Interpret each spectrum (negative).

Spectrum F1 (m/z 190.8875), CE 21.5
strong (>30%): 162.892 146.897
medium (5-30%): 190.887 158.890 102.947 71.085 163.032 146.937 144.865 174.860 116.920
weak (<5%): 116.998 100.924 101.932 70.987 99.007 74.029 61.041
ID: Likely inorganic or metal-containing ion. (p = 0.80). Elutes at 1166 s.

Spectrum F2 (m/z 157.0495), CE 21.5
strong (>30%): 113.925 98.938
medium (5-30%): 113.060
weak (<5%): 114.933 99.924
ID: Likely inorganic or metal-containing ion. (p = 0.80) The spectrum may be mixed. Elutes at 1166 s.

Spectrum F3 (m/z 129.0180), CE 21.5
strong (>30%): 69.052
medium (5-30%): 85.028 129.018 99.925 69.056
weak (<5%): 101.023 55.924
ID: Likely inorganic or metal-containing ion. This scan alone may not settle the call. (p = 0.78) The spectrum may be mixed. Elutes at 1166 s.

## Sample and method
Species: Solanum lycopersicum
Mass spectrometer: Thermo Q Exactive Plus Orbitrap
Study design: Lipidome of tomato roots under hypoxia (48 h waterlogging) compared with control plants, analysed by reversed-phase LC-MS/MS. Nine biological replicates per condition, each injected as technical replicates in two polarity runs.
Sample metadata: treatment: hypoxia (48 h waterlogging); method: C30 reversed phase, negative mode; material: roots; strain: Moneymaker; extract: isopropanol/chloroform/methanol lipid extraction
Study: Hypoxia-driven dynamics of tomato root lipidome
